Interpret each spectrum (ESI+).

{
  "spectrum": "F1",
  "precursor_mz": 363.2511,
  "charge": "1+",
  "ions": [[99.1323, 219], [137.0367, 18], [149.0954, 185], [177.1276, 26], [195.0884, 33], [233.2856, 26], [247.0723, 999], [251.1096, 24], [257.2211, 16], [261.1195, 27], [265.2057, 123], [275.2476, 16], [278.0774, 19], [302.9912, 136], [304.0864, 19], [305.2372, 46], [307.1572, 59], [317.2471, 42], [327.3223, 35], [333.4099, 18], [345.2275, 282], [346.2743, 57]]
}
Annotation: Tentative composition C22H35O4+. Much of the strong signal is not assigned to this ion. Elutes at 4667 s.

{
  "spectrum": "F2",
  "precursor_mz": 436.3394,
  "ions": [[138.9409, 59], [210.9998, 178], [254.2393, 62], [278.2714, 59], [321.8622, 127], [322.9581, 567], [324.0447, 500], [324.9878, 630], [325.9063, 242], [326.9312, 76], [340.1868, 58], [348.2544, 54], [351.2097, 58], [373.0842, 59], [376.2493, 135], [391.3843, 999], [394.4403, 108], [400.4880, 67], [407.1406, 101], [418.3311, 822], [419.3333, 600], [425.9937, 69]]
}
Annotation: Tentative composition C26H46NO4+. Much of the strong signal is not assigned to this ion. Elutes at 4673 s.

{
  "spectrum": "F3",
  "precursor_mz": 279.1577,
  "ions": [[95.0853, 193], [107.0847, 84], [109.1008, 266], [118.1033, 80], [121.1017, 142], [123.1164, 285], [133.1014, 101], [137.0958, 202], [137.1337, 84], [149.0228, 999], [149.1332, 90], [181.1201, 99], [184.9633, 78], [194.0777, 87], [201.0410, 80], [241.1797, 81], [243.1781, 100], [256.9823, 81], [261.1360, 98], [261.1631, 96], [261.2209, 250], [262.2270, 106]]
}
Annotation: Ion C16H23O4+, likely [M+H]+ of C16H22O4; structure open. Class: Benzene and substituted derivatives. A better scan would help confirm this. Elutes at 4675 s.
Candidates for C16H22O4 [M+H]+, with the chance of each: Dibutyl phthalate, CCCCOC(=O)c1ccccc1C(=O)OCCCC 0.08; Diisobutyl phthalate, CC(C)COC(=O)c1ccccc1C(=O)OCC(C)C 0.03; something else 0.89
Peak assignments: 95.0853 C7H11+ loss of C9H12O4; 107.0847 C8H11+ loss of C8H12O4; 109.1008 C8H13+ loss of C8H10O4; 121.1017 C9H13+ loss of C7H10O4; 123.1164 C9H15+ loss of C7H8O4; 133.1014 C10H13+ loss of C6H10O4; 137.0958 C9H13O+ loss of C7H10O3; 149.0228 C8H5O3+ loss of C8H18O

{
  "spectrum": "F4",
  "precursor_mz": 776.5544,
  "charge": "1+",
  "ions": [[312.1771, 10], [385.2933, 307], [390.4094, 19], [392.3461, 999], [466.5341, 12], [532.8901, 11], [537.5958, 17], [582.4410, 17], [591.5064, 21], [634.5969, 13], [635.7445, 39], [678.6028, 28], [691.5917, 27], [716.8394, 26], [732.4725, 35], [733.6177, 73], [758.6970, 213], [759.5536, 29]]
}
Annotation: Tentative composition C45H79NO7P+. A better scan would help confirm this. Elutes at 4679 s.

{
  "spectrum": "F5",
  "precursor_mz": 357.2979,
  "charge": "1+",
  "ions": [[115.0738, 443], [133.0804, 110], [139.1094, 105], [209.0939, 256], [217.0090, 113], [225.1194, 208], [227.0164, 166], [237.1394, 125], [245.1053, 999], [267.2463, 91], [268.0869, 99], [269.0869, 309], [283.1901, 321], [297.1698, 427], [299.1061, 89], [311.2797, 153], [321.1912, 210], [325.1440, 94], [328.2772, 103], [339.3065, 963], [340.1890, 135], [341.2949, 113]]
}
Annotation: Tentative composition C21H41O4+. A better scan would help confirm this. Much of the strong signal is not assigned to this ion. Elutes at 4680 s.

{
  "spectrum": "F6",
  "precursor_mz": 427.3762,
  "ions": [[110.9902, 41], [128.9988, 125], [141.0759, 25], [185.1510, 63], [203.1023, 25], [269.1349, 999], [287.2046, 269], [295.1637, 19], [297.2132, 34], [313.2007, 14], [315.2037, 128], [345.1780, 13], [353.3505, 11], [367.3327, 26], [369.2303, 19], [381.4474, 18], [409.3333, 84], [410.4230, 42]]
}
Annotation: Ion formula C26H51O4+; adduct and structure open. A better scan would help confirm this. Much of the strong signal is not assigned to this ion. Elutes at 4684 s.

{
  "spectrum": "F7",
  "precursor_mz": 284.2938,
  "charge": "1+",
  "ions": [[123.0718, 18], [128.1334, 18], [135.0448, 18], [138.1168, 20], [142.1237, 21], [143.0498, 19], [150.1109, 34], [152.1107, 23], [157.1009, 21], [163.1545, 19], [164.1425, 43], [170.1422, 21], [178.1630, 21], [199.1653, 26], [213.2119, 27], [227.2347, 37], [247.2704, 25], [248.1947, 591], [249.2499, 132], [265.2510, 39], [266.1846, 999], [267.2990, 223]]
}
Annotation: Tentative composition C18H38NO+. Much of the strong signal is not assigned to this ion. Elutes at 4688 s.

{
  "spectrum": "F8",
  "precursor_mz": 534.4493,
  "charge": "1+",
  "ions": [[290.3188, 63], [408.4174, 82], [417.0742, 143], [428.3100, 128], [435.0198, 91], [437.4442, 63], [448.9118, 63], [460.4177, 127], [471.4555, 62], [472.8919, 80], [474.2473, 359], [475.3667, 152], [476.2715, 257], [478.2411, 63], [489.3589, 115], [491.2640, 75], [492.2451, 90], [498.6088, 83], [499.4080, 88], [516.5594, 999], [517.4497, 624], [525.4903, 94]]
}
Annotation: Tentative composition C33H60NO4+. Elutes at 4691 s.

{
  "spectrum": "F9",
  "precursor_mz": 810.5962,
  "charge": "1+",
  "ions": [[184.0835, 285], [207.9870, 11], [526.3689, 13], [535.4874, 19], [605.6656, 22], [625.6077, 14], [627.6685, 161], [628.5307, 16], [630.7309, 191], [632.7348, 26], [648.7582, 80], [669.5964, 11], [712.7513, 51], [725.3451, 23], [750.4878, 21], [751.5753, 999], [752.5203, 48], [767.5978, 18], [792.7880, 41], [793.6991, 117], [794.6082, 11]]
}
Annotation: Tentative composition C46H85NO8P+. Much of the strong signal is not assigned to this ion. Elutes at 4693 s.

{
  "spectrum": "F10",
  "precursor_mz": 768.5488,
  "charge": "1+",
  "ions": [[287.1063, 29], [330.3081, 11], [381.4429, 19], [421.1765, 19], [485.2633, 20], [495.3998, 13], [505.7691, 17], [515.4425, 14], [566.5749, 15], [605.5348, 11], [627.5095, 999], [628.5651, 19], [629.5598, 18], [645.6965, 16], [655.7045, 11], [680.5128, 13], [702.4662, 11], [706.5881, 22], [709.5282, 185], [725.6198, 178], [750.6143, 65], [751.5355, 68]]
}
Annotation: Tentative composition C43H79NO8P+. A better scan would help confirm this. Elutes at 4698 s.
Peak assignments: 627.5095 C37H72O5P+ loss of C6H7NO3

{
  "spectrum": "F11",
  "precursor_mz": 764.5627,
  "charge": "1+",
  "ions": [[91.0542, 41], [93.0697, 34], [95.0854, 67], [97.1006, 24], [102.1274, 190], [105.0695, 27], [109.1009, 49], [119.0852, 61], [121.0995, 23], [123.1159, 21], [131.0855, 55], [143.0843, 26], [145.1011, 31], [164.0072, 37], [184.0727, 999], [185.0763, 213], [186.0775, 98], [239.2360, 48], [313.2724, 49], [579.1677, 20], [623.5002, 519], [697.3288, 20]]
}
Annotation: Small ions: 131.0855 C10H11+, 119.0852 C9H11+, 102.1274 C6H16N+, 95.0854 C7H11+. Elutes at 4698 s.

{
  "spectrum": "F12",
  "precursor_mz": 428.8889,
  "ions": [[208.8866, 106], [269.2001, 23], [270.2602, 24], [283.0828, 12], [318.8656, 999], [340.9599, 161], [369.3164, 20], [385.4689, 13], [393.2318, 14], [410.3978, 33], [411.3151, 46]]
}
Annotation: Likely inorganic or metal-containing ion. Elutes at 4700 s.

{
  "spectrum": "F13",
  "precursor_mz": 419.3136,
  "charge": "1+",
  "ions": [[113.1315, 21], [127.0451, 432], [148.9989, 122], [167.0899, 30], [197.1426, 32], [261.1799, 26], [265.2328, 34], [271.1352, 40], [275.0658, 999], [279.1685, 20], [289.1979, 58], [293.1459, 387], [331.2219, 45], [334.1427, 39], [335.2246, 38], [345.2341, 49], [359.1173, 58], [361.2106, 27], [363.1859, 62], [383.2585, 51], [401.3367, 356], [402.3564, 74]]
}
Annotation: Ion formula C26H43O4+; adduct and structure open. A better scan would help confirm this. Much of the strong signal is not assigned to this ion. Elutes at 4702 s.

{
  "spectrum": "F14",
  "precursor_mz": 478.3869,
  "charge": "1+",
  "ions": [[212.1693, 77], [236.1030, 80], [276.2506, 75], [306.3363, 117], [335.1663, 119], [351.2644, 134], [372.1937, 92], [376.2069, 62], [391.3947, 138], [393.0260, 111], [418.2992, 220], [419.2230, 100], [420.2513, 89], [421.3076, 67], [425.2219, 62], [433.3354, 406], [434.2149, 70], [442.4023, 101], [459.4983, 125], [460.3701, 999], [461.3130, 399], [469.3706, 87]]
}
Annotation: Tentative composition C29H52NO4+. Elutes at 4704 s.

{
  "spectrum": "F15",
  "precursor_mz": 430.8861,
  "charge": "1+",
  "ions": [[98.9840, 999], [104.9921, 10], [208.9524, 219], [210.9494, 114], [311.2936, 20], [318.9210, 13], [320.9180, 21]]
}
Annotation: Likely inorganic or metal-containing ion. Elutes at 4704 s.

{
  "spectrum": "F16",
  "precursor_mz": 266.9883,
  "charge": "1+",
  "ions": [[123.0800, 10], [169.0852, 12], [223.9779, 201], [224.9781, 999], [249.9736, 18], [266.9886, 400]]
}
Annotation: Likely inorganic or metal-containing ion. Elutes at 4707 s.

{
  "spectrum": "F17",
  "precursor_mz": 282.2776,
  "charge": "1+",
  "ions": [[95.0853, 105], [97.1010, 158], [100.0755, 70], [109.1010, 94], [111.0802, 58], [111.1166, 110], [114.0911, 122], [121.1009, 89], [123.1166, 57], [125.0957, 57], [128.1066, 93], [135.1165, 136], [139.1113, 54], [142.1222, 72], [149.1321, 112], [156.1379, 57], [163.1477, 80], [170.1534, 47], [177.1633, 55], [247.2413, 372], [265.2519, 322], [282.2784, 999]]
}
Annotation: Tentatively the lipid FA 18:1 amide (C18H35NO, [M+H]+). Elutes at 4711 s.
Peak assignments: 95.0853 C7H11+ loss of C11H25NO; 97.1010 C7H13+ loss of C11H23NO; 100.0755 C5H10NO+ loss of C13H26; 109.1010 C8H13+ loss of C10H23NO; 111.0802 C7H11O+ loss of C11H25N; 111.1166 C8H15+ loss of C10H21NO; 114.0911 C6H12NO+ loss of C12H24; 121.1009 C9H13+ loss of C9H23NO; 123.1166 C9H15+ loss of C9H21NO; 125.0957 C8H13O+ loss of C10H23N; 128.1066 C7H14NO+ loss of C11H22; 135.1165 C10H15+ loss of C8H21NO; 139.1113 C9H15O+ loss of C9H21N; 142.1222 C8H16NO+ loss of C10H20; 149.1321 C11H17+ loss of C7H19NO; 156.1379 C9H18NO+ loss of C9H18; 170.1534 C10H20NO+ loss of C8H16; 247.2413 C18H31+ loss of H2O + NH3; 265.2519 C18H33O+ loss of NH3; 282.2784 C18H36NO+ (precursor)

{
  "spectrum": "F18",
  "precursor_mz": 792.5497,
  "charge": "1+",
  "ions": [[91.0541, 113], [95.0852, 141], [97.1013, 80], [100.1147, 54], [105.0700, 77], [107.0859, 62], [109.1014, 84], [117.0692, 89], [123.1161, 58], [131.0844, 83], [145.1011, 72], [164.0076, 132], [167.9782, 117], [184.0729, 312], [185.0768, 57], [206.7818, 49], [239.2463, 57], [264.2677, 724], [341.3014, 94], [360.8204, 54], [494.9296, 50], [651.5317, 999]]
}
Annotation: Ion formula C45H79NO8P+; adduct and structure open. Elutes at 4721 s.
Peak assignments: 91.0541 C7H7+; 95.0852 C7H11+; 97.1013 C7H13+; 105.0700 C8H9+; 107.0859 C8H11+; 109.1014 C8H13+; 117.0692 C9H9+; 123.1161 C9H15+; 131.0844 C10H11+; 145.1011 C11H13+; 184.0729 C5H15NO4P+; 264.2677 C18H34N+

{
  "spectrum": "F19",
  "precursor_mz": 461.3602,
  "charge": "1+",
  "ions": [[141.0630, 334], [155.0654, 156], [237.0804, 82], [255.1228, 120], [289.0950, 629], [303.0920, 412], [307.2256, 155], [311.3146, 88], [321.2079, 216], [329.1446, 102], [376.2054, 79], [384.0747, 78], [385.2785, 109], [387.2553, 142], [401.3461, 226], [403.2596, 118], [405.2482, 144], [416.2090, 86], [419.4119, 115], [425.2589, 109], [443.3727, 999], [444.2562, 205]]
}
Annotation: Tentative composition C29H49O4+. A better scan would help confirm this. Elutes at 4725 s.

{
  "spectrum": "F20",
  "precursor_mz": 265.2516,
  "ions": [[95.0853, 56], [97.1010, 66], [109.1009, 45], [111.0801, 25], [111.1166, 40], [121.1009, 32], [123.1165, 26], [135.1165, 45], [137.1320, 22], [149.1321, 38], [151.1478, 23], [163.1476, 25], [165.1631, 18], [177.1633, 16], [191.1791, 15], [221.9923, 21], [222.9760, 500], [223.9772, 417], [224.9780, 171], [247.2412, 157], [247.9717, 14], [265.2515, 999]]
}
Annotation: Ion formula C18H33O+; adduct and structure open. Elutes at 4725 s.

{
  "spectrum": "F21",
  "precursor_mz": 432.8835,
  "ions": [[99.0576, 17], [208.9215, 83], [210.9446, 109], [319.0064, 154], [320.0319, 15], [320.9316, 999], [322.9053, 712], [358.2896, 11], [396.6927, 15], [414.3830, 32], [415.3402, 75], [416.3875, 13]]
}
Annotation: Likely inorganic or metal-containing ion. Elutes at 4730 s.

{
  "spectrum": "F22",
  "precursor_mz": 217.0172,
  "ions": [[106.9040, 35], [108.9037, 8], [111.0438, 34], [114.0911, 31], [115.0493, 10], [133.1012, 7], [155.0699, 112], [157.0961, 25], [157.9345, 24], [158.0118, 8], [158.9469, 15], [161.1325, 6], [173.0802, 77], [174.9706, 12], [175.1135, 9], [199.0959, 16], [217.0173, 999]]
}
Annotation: Neutral losses: C3H6 to 174.9706. Small ions: 111.0438 C6H7O2+. Elutes at 4734 s.

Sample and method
Organism: Mus musculus
Mass spectrometer: LTQ Orbitrap Velos
Study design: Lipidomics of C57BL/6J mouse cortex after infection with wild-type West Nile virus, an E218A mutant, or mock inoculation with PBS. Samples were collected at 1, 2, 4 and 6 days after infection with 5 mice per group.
Time: 6 days
Material: brain cortex
Treatment: wild-type West Nile virus
Method: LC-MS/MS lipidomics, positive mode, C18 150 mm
Extract: MPLEx chloroform/methanol, lipid phase
Strain: C57BL/6J
Title: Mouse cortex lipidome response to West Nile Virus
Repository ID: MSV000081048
